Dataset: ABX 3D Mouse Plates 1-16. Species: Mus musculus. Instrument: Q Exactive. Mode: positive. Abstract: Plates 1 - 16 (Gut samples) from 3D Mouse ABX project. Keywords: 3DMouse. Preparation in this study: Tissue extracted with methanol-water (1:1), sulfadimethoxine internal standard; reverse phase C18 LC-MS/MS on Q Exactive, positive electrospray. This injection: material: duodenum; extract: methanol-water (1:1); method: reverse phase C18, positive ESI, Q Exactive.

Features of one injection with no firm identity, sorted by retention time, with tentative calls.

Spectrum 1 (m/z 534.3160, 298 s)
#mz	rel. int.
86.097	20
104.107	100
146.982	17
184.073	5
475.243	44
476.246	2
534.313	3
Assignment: Tentatively the lipid LPC 16:0;O (C24H50NO8P, [M+Na]+). Estimated probability 0.97.
Peak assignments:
86.097 C5H12N+
104.107 C5H14NO+
146.982 C2H5NaO4P+
475.243 C21H41NaO8P+
534.313 C24H50NNaO8P+ (precursor)

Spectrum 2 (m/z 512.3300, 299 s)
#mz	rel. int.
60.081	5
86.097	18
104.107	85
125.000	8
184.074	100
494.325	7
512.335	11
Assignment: Fragments with one fitting formula: 104.107 C5H14NO+, 86.097 C5H12N+, 60.081 C3H10N+. Often a marker: 104.107 (choline); isomers are possible.

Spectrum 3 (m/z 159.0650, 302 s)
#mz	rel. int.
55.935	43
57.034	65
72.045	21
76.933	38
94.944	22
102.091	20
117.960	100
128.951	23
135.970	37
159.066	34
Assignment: C7H11O4+; most likely C7H10O4 as [M+H]+. No structure assigned.

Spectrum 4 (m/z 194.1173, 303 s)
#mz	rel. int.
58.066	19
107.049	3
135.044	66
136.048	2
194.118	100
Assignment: Tentatively (4-carboxyphenyl)methyl-trimethylazanium, C[N+](C)(C)Cc1ccc(C(=O)O)cc1 (C11H16NO2, [M]+). Estimated probability 0.58.
Structure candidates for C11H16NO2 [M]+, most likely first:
0.58 (4-carboxyphenyl)methyl-trimethylazanium, C[N+](C)(C)Cc1ccc(C(=O)O)cc1
0.06 (3-carboxyphenyl)methyl-trimethylazanium, C[N+](C)(C)Cc1cccc(C(=O)O)c1
0.36 something else
Peak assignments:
58.066 C3H8N+
135.044 C8H7O2+
194.118 C11H16NO2+ (precursor)

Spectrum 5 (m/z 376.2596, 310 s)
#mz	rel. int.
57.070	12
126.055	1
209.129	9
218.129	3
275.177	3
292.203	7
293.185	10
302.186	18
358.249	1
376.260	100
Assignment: Likely CC(C)(C)C(=O)Nc1cc(NC(=O)C(C)(C)C)cc(NC(=O)C(C)(C)C)c1 (C21H33N3O3, [M+H]+). Estimated probability 0.76.
Structure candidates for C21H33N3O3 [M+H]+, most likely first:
0.76 CC(C)(C)C(=O)Nc1cc(NC(=O)C(C)(C)C)cc(NC(=O)C(C)(C)C)c1
0.24 something else
Peak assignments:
57.070 C4H9+ (*C(C)(C)C)
126.055 C6H8NO2+
209.129 C11H17N2O2+
218.129 C12H16N3O+
275.177 C16H23N2O2+ (*c1cc(NC(=O)C(C)(C)C)cc(NC(=O)C(C)(C)C)c1)
292.203 C16H26N3O2+ (*Nc1cc(NC(=O)C(C)(C)C)cc(NC(=O)C(C)(C)C)c1)
293.185 C16H25N2O3+
302.186 C17H24N3O2+
358.249 C21H32N3O2+
376.260 C21H34N3O3+ (precursor)

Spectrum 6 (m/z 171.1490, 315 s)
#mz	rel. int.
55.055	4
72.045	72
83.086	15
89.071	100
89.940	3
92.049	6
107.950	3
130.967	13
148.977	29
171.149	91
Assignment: C9H19N2O+; most likely C9H18N2O as [M+H]+. No structure assigned. Estimated probability 0.89.
Structure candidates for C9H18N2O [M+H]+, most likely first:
0.28 3-Cyclohexyl-1,1-dimethylurea, CN(C)C(=O)NC1CCCCC1
0.72 something else
Peak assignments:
72.045 C3H6NO+
83.086 C6H11+
89.071 C3H9N2O+
92.049 C6H6N+
171.149 C9H19N2O+ (precursor)

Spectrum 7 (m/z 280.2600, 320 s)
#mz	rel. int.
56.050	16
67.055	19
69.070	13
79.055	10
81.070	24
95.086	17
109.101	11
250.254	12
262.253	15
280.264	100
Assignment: Fragments with one fitting formula: 79.055 C6H7+, 69.070 C5H9+, 67.055 C5H7+, 56.050 C3H6N+.

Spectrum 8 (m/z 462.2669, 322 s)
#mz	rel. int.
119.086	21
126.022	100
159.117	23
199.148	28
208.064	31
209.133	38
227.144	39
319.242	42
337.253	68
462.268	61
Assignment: Ion formula probably C26H40NO4S+. Estimated probability 0.64.
Peak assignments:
119.086 C9H11+
126.022 C2H8NO3S+
159.117 C12H15+
199.148 C15H19+
208.064 C7H14NO4S+
209.133 C16H17+
227.144 C16H19O+
319.242 C24H31+
337.253 C24H33O+
462.268 C26H40NO4S+ (precursor)

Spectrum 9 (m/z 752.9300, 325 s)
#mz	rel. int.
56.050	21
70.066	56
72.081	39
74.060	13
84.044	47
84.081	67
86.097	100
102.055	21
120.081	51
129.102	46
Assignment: Fragments with one fitting formula: 129.102 C6H13N2O+, 120.081 C8H10N+, 102.055 C4H8NO2+, 86.097 C5H12N+, 84.081 C5H10N+, 84.044 C4H6NO+, 74.060 C3H8NO+, 72.081 C4H10N+, 70.066 C4H8N+, 56.050 C3H6N+. Often a marker: 120.081 (phenylalanine immonium), 86.097 (leucine or isoleucine immonium), 84.081 (lysine or pipecolate immonium); isomers are possible.

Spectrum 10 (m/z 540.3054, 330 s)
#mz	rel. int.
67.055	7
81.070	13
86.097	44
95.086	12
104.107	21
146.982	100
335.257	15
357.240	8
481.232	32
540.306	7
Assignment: Tentatively the lipid LPC 18:3 (C26H48NO7P, [M+Na]+). Estimated probability 0.64.
Peak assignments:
67.055 C5H7+
81.070 C6H9+
86.097 C5H12N+
95.086 C7H11+
104.107 C5H14NO+
146.982 C2H5NaO4P+
481.232 C23H39NaO7P+
540.306 C26H48NNaO7P+ (precursor)

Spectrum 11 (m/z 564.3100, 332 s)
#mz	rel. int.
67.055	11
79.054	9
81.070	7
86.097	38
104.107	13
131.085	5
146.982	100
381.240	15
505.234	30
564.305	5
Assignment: Fragments with one fitting formula: 104.107 C5H14NO+, 86.097 C5H12N+, 81.070 C6H9+, 79.054 C6H7+, 67.055 C5H7+. Often a marker: 86.097 (leucine or isoleucine immonium); isomers are possible.

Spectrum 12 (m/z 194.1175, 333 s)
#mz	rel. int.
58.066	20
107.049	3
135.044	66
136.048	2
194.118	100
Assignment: Tentatively (4-carboxyphenyl)methyl-trimethylazanium, C[N+](C)(C)Cc1ccc(C(=O)O)cc1 (C11H16NO2, [M]+). Estimated probability 0.58.
Structure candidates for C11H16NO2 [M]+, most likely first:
0.58 (4-carboxyphenyl)methyl-trimethylazanium, C[N+](C)(C)Cc1ccc(C(=O)O)cc1
0.06 (3-carboxyphenyl)methyl-trimethylazanium, C[N+](C)(C)Cc1cccc(C(=O)O)c1
0.36 something else
Peak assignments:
58.066 C3H8N+
107.049 C7H7O+
135.044 C8H7O2+
194.118 C11H16NO2+ (precursor)

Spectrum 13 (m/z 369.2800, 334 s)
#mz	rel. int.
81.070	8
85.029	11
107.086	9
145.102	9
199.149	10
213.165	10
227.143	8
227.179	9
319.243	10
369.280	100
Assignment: C25H37O2+; most likely C25H40O4 as [M+H-2H2O]+. No structure assigned. Class: Steroids and steroid derivatives. Estimated probability 0.71.
Peak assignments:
81.070 C6H9+
85.029 C4H5O2+
107.086 C8H11+
145.102 C11H13+
199.149 C15H19+
213.165 C16H21+
227.143 C16H19O+
227.179 C17H23+
319.243 C24H31+
369.280 C25H37O2+ (precursor)

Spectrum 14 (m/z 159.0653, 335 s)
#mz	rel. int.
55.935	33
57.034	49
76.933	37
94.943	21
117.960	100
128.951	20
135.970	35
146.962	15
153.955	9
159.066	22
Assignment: C7H11O4+; most likely C7H10O4 as [M+H]+. No structure assigned. Much of the strong signal is not assigned to this ion.

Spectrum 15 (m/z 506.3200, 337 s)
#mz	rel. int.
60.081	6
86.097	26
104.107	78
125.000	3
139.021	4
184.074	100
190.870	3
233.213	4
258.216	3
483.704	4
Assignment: Fragments with one fitting formula: 104.107 C5H14NO+, 86.097 C5H12N+, 60.081 C3H10N+. Often a marker: 104.107 (choline); isomers are possible.

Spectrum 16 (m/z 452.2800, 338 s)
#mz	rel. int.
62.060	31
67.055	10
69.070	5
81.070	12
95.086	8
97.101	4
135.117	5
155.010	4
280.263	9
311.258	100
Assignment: Tentatively the lipid LPE 16:1 (C21H42NO7P, [M+H]+). Estimated probability 0.57.
Peak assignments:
62.060 C2H8NO+
67.055 C5H7+
69.070 C5H9+
81.070 C6H9+
95.086 C7H11+
97.101 C7H13+
135.117 C10H15+
280.263 C18H34NO+
311.258 C19H35O3+

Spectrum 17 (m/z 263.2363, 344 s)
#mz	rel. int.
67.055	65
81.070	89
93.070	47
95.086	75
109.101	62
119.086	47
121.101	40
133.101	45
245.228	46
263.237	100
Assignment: The ion is C18H31O+. Class: Fatty Acyls. Estimated probability 1.00.
Peak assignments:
67.055 C5H7+
81.070 C6H9+
93.070 C7H9+
95.086 C7H11+
109.101 C8H13+
119.086 C9H11+
121.101 C9H13+
133.101 C10H13+
263.237 C18H31O+ (precursor)

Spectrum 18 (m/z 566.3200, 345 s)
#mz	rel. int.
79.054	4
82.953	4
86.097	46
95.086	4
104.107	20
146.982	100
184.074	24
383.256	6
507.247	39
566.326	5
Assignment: Likely the lipid LPC 20:4 (C28H50NO7P, [M+Na]+). Estimated probability 0.80.
Peak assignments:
79.054 C6H7+
86.097 C5H12N+
95.086 C7H11+
104.107 C5H14NO+
146.982 C2H5NaO4P+
507.247 C25H41NaO7P+
566.326 C28H50NNaO7P+ (precursor)

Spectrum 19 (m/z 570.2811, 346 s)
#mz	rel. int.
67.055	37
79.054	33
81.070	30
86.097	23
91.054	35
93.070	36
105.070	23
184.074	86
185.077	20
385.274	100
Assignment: Tentatively the lipid LPS 22:6 (C28H44NO9P, [M+H]+). This scan alone may not settle the call. Estimated probability 0.52.
Peak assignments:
67.055 C5H7+
79.054 C6H7+
81.070 C6H9+
86.097 C5H12N+
91.054 C7H7+
93.070 C7H9+
105.070 C8H9+
184.074 C5H15NO4P+

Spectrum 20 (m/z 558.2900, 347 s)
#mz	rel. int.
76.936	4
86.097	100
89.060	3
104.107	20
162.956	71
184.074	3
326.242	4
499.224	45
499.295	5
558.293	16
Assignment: Fragments with one fitting formula: 104.107 C5H14NO+, 86.097 C5H12N+. Often a marker: 104.107 (choline); isomers are possible.

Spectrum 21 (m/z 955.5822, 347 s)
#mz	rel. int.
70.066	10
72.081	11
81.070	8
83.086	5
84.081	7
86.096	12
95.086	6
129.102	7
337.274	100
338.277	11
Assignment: Ion formula probably C46H89N2O14P2+. Estimated probability 0.62.
Peak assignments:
70.066 C4H8N+
72.081 C4H10N+
81.070 C6H9+
83.086 C6H11+
84.081 C5H10N+
86.096 C5H12N+
95.086 C7H11+
129.102 C6H13N2O+
337.274 C21H37O3+

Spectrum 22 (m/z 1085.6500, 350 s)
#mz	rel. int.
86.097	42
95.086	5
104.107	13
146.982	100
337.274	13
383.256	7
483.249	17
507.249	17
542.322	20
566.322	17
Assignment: Tentatively the lipid LPC 19:3 (C27H50NO7P, [2M+Na]+). This ion alone may not settle the call. Estimated probability 0.55.
Peak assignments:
86.097 C5H12N+
95.086 C7H11+
104.107 C5H14NO+
146.982 C2H5NaO4P+

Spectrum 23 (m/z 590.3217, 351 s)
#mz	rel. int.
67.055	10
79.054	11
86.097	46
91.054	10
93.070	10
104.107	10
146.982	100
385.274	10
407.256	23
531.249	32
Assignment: Tentatively the lipid LPC 22:6 (C30H50NO7P, [M+Na]+). Estimated probability 0.60.
Peak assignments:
67.055 C5H7+
79.054 C6H7+
86.097 C5H12N+
91.054 C7H7+
93.070 C7H9+
104.107 C5H14NO+
146.982 C2H5NaO4P+
385.274 C25H37O3+
531.249 C27H41NaO7P+

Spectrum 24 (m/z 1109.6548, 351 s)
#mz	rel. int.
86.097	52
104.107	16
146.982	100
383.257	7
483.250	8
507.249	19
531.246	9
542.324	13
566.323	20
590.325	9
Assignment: Ion formula probably C56H100N2NaO14P2+. Estimated probability 0.85.
Peak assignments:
86.097 C5H12N+
104.107 C5H14NO+
146.982 C2H5NaO4P+

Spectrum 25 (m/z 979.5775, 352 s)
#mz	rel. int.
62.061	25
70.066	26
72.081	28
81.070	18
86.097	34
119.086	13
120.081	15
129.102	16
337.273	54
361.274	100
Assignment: Ion formula probably C52H79N6O12+. This ion alone may not settle the call. Estimated probability 0.73.
Peak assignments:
62.061 C2H8NO+
70.066 C4H8N+
72.081 C4H10N+
81.070 C6H9+
86.097 C5H12N+
119.086 C9H11+
120.081 C8H10N+
129.102 C6H13N2O+
337.273 C21H37O3+
361.274 C23H37O3+

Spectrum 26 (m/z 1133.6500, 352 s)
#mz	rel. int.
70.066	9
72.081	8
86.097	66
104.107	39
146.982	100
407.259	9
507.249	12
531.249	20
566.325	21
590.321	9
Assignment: Fragments with one fitting formula: 104.107 C5H14NO+, 86.097 C5H12N+, 72.081 C4H10N+, 70.066 C4H8N+. Often a marker: 104.107 (choline); isomers are possible.

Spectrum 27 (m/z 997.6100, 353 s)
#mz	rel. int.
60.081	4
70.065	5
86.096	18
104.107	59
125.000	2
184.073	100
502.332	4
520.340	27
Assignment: Fragments with one fitting formula: 104.107 C5H14NO+, 86.096 C5H12N+. Often a marker: 104.107 (choline); isomers are possible.

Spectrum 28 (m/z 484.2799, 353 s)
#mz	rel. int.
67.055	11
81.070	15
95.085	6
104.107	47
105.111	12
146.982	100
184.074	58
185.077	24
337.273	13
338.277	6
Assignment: Tentatively the lipid LPE O-18:3 (C23H44NO6P, [M+Na]+). This scan alone may not settle the call. Estimated probability 0.68.
Peak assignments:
67.055 C5H7+
81.070 C6H9+
95.085 C7H11+
104.107 C5H14NO+
146.982 C2H5NaO4P+
337.273 C21H37O3+

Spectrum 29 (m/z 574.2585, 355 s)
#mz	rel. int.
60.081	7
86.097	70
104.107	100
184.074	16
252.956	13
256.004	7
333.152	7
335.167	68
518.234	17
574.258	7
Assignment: Fragments with one fitting formula: 104.107 C5H14NO+, 86.097 C5H12N+, 60.081 C3H10N+. Often a marker: 104.107 (choline); isomers are possible.

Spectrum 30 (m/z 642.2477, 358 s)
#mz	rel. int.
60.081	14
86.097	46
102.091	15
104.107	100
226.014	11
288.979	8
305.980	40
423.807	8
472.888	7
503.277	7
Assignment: Fragments with one fitting formula: 104.107 C5H14NO+, 102.091 C5H12NO+, 86.097 C5H12N+, 60.081 C3H10N+. Often a marker: 104.107 (choline), 86.097 (leucine or isoleucine immonium); isomers are possible.

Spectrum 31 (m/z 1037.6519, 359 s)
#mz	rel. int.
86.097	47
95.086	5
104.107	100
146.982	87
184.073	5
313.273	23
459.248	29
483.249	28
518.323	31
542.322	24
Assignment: Likely the lipid LPC 17:1 (C25H50NO7P, [2M+Na]+). This ion alone may not settle the call. Estimated probability 0.71.
Peak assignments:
86.097 C5H12N+
95.086 C7H11+
104.107 C5H14NO+
146.982 C2H5NaO4P+

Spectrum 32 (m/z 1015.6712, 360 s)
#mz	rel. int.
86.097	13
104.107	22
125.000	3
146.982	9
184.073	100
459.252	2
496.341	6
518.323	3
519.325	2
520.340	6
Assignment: Tentatively the lipid LPC 17:1 or its isomer PC O-17:1 (C25H50NO7P, [2M+H]+). This ion alone may not settle the call. Estimated probability 0.58.
Peak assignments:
86.097 C5H12N+
104.107 C5H14NO+
184.073 C5H15NO4P+

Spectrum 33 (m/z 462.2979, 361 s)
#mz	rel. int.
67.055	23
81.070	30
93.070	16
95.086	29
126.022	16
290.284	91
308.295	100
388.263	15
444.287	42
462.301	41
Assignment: Likely the lipid LPE O-18:3 (C23H44NO6P, [M+H]+). Estimated probability 0.85.
Peak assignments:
67.055 C5H7+
81.070 C6H9+
93.070 C7H9+
95.086 C7H11+
290.284 C20H36N+
308.295 C20H38NO+
388.263 C20H39NO4P+
444.287 C23H43NO5P+
462.301 C23H45NO6P+ (precursor)

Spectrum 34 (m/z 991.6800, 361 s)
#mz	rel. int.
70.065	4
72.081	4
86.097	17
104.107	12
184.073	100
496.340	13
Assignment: Fragments with one fitting formula: 104.107 C5H14NO+, 86.097 C5H12N+.
